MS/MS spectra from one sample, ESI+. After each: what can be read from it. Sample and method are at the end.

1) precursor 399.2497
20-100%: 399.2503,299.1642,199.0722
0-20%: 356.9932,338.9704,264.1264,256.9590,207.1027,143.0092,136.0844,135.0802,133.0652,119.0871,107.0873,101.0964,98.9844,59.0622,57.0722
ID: [M+H]+ of C18H39O7P; best candidate, uncertain: Tri(butoxyethyl)phosphate, CCCCOCCOP(=O)(OCCOCCCC)OCCOCCCC. Likely class: Organic phosphoric acids and derivatives. tR 1.2 min.
Structure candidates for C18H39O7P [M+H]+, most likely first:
- Tri(butoxyethyl)phosphate, CCCCOCCOP(=O)(OCCOCCCC)OCCOCCCC, p=65%
- tris[1-(2-methylpropoxy)ethyl] phosphate, CC(C)COC(C)OP(=O)(OC(C)OCC(C)C)OC(C)OCC(C)C, p=10%
- not listed, p=25%
Peak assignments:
- 98.9844: H4O4P+
- 101.0964: C6H13O+
- 133.0652: C9H9O+
- 135.0802: C9H11O+
- 199.0722: C6H16O5P+
- 207.1027: C12H15O3+
- 299.1642: C12H28O6P+
- 399.2503: C18H40O7P+ precursor

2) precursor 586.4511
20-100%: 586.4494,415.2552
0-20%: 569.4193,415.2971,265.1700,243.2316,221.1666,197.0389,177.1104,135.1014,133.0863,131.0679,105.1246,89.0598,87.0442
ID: Tentatively CCCCCCCCCCCOCCOCCOCCOCCOCCOCCOCCOCCOCCO or a related isomer (C29H60O10, [M+NH4]+). Likely class: Organooxygen compounds. tR 1.3 min.
Structure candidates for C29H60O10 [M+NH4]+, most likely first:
- CCCCCCCCCCCOCCOCCOCCOCCOCCOCCOCCOCCOCCO, p=24%
- CCCCCCCCCC(C)OCCOCCOCCOCCOCCOCCOCCOCCOCCO (in silico), p=5%
- not listed, p=71%
Peak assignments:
- 87.0442: C4H7O2+
- 89.0598: C4H9O2+
- 133.0863: C6H13O3+
- 243.2316: C15H31O2+
- 415.2552: C18H39O10+
- 586.4494: C29H64NO10+ precursor

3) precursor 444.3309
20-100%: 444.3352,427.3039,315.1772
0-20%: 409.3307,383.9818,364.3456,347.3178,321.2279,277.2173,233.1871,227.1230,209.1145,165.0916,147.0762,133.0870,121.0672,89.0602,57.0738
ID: [M+NH4]+ of C24H42O6; best candidate, uncertain: CC(C)(C)CC(C)(C)c1ccc(OCCOCCOCCOCCOCCO)cc1. Likely class: Benzene and substituted derivatives. This scan alone may not settle the call. tR 1.3 min.
Structure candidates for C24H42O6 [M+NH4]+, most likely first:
- CC(C)(C)CC(C)(C)c1ccc(OCCOCCOCCOCCOCCO)cc1, p=70%
- CCCCCC(C)(C)c1ccc(OCCOCCOCCOCCOCCO)cc1, p=3%
- not listed, p=27%
Peak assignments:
- 165.0916: C10H13O2+
- 321.2279: C16H33O6+
- 347.3178: C20H43O4+
- 427.3039: C24H43O6+
- 444.3352: C24H46NO6+ precursor

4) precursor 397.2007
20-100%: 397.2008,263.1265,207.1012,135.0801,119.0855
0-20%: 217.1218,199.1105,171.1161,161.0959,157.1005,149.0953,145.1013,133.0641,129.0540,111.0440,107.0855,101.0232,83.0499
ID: Tentative composition C24H29O5+. tR 1.2 min.
Structure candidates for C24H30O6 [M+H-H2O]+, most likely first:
- Dimethyldibenzylidene sorbitol, Cc1ccc(C2OC3COC(c4ccc(C)c(C)c4)OC3C(C(O)CO)O2)cc1C, p=10%
- Cc1cc(C)cc(C2OC3COC(c4cc(C)cc(C)c4)OC3C(C(O)CO)O2)c1, p=3%
- not listed, p=87%
Peak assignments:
- 83.0499: C5H7O+
- 101.0232: C4H5O3+
- 107.0855: C8H11+
- 111.0440: C6H7O2+
- 119.0855: C9H11+
- 129.0540: C6H9O3+
- 133.0641: C9H9O+
- 135.0801: C9H11O+
- 145.1013: C11H13+
- 149.0953: C10H13O+
- 157.1005: C12H13+
- 161.0959: C11H13O+
- 171.1161: C13H15+
- 207.1012: C12H15O3+
- 217.1218: C14H17O2+
- 263.1265: C15H19O4+
- 397.2008: C24H29O5+ precursor

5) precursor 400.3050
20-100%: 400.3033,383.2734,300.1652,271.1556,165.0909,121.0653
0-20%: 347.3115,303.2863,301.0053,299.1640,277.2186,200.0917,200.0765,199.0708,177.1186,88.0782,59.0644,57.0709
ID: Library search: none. No confident formula. By mass alone: 121.0653 C8H9O+, 57.0709 C4H9+. tR 1.3 min.

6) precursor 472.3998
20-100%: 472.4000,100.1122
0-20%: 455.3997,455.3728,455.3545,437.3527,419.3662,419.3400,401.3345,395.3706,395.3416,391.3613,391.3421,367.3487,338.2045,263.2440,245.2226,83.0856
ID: Tentative composition C27H54NO5+. tR 1.3 min.

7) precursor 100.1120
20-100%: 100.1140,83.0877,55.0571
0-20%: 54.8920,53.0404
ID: Ion formula C6H14N+; adduct and structure open. tR 1.2 min.

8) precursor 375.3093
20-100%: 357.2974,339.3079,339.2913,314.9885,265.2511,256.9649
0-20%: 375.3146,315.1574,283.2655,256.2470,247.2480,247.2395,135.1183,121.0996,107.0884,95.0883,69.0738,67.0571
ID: Tentative composition C21H43O5+. Another ion of the same compound would help confirm this. tR 1.3 min.

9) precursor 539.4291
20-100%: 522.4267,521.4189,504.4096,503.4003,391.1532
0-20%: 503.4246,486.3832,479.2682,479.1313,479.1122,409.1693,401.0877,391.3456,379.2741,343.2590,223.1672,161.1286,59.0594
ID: Tentative composition C32H59O6+. This scan alone may not settle the call. tR 1.5 min.

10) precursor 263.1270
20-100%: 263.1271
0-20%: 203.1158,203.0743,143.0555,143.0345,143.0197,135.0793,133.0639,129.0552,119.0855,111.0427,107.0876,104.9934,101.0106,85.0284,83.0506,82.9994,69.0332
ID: Tentative composition C15H19O4+. This scan alone may not settle the call. tR 1.2 min.

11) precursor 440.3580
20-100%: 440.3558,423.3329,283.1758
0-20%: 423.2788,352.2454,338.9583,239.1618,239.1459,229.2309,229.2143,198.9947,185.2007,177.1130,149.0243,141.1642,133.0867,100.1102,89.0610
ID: Tentatively CCCCCCCCCCOCCOCCOCCOCCOCCOCCO or a related isomer (C22H46O7, [M+NH4]+). tR 1.2 min.
Structure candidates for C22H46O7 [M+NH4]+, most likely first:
- CCCCCCCCCCOCCOCCOCCOCCOCCOCCO, p=58%
- CC(C)CCCCCCCOCCOCCOCCOCCOCCOCCO, p=5%
- CCCCCC(CCC)COCCOCCOCCOCCOCCOCCO, p=3%
- not listed, p=34%
Peak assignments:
- 133.0867: C6H13O3+
- 141.1642: C10H21+
- 177.1130: C8H17O4+
- 283.1758: C12H27O7+
- 423.3329: C22H47O7+
- 440.3558: C22H50NO7+ precursor

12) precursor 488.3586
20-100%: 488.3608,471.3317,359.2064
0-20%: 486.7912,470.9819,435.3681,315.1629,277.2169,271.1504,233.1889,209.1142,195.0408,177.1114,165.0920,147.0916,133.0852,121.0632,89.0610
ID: C26H50NO7+; most likely C26H46O7 as [M+NH4]+. No structure assigned. Likely class: Benzene and substituted derivatives. This scan alone may not settle the call. tR 1.2 min.
Structure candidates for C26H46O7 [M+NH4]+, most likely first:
- CC(C)(C)CC(C)(C)c1ccc(OCCOCCOCCOCCOCCOCCO)cc1, p=47%
- not listed, p=53%
Peak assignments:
- 165.0920: C10H13O2+
- 233.1889: C16H25O+
- 359.2064: C18H31O7+
- 471.3317: C26H47O7+
- 488.3608: C26H50NO7+ precursor

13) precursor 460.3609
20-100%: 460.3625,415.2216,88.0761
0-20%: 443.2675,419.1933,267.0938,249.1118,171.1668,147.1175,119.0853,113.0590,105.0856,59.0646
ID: Ion formula C23H51NNaO6+; adduct and structure open. Another ion of the same compound would help confirm this. tR 1.3 min.

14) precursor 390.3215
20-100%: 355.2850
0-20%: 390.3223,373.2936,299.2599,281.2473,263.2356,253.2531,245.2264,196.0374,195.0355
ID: C21H44NO5+; most likely C21H40O5 as [M+NH4]+. No structure assigned. Likely class: Glycerolipids. tR 1.3 min.
Peak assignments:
- 281.2473: C18H33O2+
- 355.2850: C21H39O4+
- 373.2936: C21H41O5+
- 390.3223: C21H44NO5+ precursor

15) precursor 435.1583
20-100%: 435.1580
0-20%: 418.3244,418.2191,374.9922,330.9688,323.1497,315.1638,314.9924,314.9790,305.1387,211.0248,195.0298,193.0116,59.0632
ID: Tentative composition C24H28KO5+. Another ion of the same compound would help confirm this. tR 1.1 min.

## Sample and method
Organism: Homo sapiens
This injection: clinical group: bipolar disorder (type I); material: fasted plasma; method: positive mode QTOF
Data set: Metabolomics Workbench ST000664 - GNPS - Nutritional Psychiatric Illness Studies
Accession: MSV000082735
